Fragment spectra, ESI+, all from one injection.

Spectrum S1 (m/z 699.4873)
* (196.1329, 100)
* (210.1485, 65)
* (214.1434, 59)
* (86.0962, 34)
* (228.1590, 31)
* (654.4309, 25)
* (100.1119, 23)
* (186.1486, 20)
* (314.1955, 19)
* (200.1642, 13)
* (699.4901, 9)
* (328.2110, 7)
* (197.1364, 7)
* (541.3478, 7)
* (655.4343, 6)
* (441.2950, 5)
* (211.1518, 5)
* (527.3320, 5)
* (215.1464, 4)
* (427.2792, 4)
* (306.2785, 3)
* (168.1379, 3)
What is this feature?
Losses from the precursor: C2H7N to 654.4309. Best ion formula, uncertain: C36H67N4O9+. It comes off at 458 s.

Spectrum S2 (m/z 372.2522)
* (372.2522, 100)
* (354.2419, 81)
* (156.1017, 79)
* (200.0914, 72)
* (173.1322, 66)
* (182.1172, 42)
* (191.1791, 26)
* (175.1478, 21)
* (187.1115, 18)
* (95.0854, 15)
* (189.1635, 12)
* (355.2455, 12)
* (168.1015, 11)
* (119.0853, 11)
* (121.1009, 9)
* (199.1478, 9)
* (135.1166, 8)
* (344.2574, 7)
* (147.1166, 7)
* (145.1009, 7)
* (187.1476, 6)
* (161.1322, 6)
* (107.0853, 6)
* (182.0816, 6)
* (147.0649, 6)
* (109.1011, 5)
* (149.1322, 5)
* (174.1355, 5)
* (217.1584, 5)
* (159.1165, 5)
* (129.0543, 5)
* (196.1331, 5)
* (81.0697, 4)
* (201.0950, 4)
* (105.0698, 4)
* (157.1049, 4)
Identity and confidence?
Losses from the precursor: H2O to 354.2419. Likely formula C23H33NO3 ([M+H]+, ion C23H34NO3+). This scan alone may not settle the call. It comes off at 458 s.

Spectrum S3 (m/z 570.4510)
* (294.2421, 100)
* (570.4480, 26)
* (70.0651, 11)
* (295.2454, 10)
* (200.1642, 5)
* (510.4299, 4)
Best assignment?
By mass alone: 70.0651 C4H8N+. Tentative formulas, best first: C36H60NO4+ (score 0.88, explains 87%). It comes off at 459 s.

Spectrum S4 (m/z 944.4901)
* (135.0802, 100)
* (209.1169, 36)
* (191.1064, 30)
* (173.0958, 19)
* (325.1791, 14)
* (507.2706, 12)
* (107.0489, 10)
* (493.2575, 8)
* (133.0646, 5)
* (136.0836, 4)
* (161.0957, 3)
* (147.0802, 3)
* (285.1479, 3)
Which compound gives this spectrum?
Likely formula C57H66O11 ([M+NH4]+, ion C57H70NO11+). It comes off at 459 s.
Possible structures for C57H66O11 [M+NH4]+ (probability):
0.16 CC(C)(c1ccc(OCC(O)CO)cc1)c1ccc(OCC(O)COc2ccc(C(C)(C)c3ccc(OCC(O)COc4ccc(C(C)(C)c5ccc(OCC6CO6)cc5)cc4)cc3)cc2)cc1 (in silico)
0.84 something else

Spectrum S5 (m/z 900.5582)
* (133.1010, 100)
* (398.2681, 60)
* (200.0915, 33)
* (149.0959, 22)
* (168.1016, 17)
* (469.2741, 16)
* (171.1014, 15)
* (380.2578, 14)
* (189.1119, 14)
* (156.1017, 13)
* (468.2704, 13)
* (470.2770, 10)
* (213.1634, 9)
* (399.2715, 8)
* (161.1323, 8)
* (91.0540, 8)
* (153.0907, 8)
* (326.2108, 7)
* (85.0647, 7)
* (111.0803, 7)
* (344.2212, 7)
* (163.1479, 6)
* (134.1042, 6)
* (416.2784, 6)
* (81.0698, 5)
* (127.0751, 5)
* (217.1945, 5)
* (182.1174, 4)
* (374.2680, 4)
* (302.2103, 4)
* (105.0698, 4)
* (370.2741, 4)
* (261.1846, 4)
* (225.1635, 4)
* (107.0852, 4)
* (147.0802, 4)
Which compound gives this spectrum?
By mass alone: 171.1014 C9H15O3+, 161.1323 C12H17+, 156.1017 C8H14NO2+, 149.0959 C10H13O+, 133.1010 C10H13+. It comes off at 460 s.

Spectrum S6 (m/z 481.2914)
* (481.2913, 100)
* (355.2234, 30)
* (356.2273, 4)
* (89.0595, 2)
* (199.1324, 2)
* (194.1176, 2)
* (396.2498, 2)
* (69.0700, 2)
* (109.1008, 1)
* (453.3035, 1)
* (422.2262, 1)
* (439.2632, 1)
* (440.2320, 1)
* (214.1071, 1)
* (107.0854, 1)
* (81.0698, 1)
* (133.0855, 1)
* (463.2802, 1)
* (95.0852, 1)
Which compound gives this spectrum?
Main product ions: 355.2234 C21H32NaO3+, 199.1324 C11H19O3+, 109.1008 C8H13+, 69.0700 C5H9+. Likely formula C28H42O5 ([M+Na]+, ion C28H42NaO5+). It comes off at 463 s.
Possible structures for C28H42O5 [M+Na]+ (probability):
0.30 Chaxine B, CC(C)C(C)C=CC(C)C1CCC2C(=CC(=O)OC3(C)CCC(O)CC3=O)C(=O)CCC21C
0.05 CC(C)C(C)C=CC(C)C1CCC2C(=CC(=O)OC3CCC(C)(O)C(=O)C3)C(=O)CCC21C
0.65 something else

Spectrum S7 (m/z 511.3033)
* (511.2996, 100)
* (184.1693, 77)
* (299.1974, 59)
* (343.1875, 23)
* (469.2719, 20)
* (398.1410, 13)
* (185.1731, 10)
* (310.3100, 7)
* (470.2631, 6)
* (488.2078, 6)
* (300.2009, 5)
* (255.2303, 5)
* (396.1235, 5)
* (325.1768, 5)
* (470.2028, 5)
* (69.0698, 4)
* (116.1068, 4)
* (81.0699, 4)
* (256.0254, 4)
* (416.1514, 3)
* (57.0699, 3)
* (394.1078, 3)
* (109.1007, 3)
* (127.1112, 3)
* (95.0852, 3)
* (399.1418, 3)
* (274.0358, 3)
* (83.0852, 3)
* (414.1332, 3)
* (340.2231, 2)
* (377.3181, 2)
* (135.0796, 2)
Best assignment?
Best ion formula, uncertain: C29H44NaO6+. It comes off at 463 s.

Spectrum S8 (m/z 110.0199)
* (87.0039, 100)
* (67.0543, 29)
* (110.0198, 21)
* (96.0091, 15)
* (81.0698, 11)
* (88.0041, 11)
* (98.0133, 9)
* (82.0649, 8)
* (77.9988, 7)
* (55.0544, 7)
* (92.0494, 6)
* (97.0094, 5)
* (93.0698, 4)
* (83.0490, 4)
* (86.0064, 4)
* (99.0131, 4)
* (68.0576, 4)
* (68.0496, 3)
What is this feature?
Reads as magnesium adduct ion (MgC2H4N3O+). This scan alone may not settle the call. It comes off at 464 s.

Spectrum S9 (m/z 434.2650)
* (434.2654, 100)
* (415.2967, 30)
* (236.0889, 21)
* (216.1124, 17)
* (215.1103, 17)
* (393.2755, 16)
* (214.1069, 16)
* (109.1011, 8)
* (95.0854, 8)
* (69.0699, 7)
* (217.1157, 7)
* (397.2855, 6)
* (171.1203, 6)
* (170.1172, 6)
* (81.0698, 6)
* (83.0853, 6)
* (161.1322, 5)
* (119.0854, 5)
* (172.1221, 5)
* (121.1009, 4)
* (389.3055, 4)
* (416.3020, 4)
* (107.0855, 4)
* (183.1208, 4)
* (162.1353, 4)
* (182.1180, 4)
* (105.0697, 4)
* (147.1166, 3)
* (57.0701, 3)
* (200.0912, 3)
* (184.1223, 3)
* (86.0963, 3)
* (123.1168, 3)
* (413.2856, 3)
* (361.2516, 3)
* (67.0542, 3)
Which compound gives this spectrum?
The ion is C26H37NNaO3+. Another ion of the same compound would help confirm this. It comes off at 464 s.

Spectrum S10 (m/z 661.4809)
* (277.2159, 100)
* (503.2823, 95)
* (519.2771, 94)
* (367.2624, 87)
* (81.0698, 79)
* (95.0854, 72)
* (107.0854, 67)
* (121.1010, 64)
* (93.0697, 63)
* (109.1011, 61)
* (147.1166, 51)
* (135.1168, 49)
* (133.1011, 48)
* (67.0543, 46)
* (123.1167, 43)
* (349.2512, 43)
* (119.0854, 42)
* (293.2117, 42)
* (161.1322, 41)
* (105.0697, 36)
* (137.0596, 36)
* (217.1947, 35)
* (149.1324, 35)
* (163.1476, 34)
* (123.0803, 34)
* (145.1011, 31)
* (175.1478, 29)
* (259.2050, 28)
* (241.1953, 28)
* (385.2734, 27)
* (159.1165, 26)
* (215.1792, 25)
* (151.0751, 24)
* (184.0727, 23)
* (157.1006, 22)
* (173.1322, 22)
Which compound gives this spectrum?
By mass alone: 109.1011 C8H13+, 107.0854 C8H11+, 95.0854 C7H11+, 93.0697 C7H9+, 81.0698 C6H9+. It comes off at 466 s.

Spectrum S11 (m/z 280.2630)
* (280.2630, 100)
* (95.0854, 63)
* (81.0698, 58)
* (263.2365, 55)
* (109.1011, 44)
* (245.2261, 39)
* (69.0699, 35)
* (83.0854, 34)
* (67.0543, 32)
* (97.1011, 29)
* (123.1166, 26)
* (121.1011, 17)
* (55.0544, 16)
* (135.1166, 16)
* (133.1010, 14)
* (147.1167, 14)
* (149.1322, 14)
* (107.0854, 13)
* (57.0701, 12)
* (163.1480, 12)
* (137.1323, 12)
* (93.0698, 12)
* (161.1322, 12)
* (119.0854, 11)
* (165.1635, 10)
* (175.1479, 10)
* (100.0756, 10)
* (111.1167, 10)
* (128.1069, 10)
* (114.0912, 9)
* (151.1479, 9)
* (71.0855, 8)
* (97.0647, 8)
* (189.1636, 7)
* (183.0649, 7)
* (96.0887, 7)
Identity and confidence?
Losses from the precursor: NH3 to 263.2365, H2O + NH3 to 245.2261. A weak lead: FA 18:2 amide, C18H33NO, [M+H]+. It comes off at 467 s.

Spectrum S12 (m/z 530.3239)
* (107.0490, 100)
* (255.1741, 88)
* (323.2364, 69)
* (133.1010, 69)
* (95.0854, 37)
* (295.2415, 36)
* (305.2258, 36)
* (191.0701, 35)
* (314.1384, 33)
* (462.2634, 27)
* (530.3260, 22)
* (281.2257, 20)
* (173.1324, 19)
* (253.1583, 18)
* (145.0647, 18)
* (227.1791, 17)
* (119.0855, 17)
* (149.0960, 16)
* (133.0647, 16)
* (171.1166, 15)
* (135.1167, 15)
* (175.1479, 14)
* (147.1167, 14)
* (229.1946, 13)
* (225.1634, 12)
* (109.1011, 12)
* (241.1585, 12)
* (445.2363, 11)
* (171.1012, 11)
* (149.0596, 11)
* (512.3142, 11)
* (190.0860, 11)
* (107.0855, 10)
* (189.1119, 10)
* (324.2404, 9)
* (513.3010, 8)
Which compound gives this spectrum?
Losses from the precursor: H2O to 512.3142. Main product ions: 323.2364 C23H31O+, 255.1741 C18H23O+, 107.0490 C7H7O+. Likely formula C34H43NO4 ([M+H]+, ion C34H44NO4+). It comes off at 467 s.

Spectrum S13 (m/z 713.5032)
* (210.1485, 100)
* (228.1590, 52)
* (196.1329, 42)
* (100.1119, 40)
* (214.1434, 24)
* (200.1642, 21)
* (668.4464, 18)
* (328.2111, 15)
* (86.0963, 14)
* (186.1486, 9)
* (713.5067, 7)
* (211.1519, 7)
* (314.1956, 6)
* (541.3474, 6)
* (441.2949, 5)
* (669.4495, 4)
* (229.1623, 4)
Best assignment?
Losses from the precursor: C2H7N to 668.4464. By mass alone: 100.1119 C6H14N+, 86.0963 C5H12N+. Tentative formulas, best first: C37H69N4O9+ (score 0.12, explains 89%). It comes off at 469 s.

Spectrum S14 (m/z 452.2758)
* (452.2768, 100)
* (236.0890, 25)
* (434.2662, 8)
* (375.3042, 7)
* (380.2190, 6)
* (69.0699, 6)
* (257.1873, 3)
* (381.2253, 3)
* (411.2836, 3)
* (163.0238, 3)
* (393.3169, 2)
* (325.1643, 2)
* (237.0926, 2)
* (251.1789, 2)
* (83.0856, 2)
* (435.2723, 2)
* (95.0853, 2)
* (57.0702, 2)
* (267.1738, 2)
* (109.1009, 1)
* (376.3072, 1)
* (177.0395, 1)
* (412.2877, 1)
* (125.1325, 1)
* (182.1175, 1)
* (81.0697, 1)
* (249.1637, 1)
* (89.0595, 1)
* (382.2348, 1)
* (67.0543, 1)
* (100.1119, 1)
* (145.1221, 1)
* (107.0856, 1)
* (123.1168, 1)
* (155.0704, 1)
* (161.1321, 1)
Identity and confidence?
Losses from the precursor: H2O to 434.2662. Fragment formulas: 434.2662 C26H37NNaO3+, 380.2190 C22H31NNaO3+, 236.0890 C10H15NNaO4+. [M+Na]+ of C26H39NO4; probably Antibiotic PF 1052, CCC(C)C1C(=O)C(=C(O)C2C3C(C)CC(C)CC3C=CC2C2(C)OC2C)C(=O)N1C or a near isomer. It comes off at 469 s.
Possible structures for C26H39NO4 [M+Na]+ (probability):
0.26 Antibiotic PF 1052, CCC(C)C1C(=O)C(=C(O)C2C3C(C)CC(C)CC3C=CC2C2(C)OC2C)C(=O)N1C
0.04 C=C(C(C)O)C1C=CC2CC(C)CC(C)C2C1C(O)=C1C(=O)C(C(C)CC)N(C)C1=O
0.70 something else

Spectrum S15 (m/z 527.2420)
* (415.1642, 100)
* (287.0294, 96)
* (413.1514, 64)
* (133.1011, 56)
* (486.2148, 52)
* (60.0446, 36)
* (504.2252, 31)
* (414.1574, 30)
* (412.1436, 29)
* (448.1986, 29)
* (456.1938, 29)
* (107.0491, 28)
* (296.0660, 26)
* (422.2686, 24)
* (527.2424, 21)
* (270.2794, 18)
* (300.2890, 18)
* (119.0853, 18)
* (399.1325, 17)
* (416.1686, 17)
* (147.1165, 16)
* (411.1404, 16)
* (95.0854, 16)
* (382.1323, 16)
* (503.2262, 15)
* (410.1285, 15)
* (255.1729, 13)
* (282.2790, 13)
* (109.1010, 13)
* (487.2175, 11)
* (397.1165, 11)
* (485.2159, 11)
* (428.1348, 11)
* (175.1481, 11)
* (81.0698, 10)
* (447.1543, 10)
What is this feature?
By mass alone: 147.1165 C11H15+, 133.1011 C10H13+, 119.0853 C9H11+, 107.0491 C7H7O+, 60.0446 C2H6NO+. It comes off at 470 s.

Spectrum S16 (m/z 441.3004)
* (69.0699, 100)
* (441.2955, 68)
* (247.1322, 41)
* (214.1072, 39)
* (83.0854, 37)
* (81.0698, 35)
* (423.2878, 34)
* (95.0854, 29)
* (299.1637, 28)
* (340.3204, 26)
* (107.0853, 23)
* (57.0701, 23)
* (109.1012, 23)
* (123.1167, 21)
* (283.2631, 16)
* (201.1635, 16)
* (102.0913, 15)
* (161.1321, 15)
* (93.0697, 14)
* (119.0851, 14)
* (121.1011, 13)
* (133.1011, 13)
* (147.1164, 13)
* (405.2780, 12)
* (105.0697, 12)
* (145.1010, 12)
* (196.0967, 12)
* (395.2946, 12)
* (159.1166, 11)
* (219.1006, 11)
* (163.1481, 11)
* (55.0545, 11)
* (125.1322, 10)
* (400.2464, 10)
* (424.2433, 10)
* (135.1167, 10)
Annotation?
Losses from the precursor: CH2O2 to 395.2946. By mass alone: 107.0853 C8H11+, 95.0854 C7H11+, 83.0854 C6H11+, 81.0698 C6H9+, 69.0699 C5H9+. It comes off at 470 s.

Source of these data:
Sample origin: Alternaria
MS platform: Q Exactive
Extract: ethyl acetate
Method: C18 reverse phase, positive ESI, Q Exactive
Material: fungal culture extract
Time: 3 weeks
Data set: Chemical and Genetic Fungal Diversity
Repository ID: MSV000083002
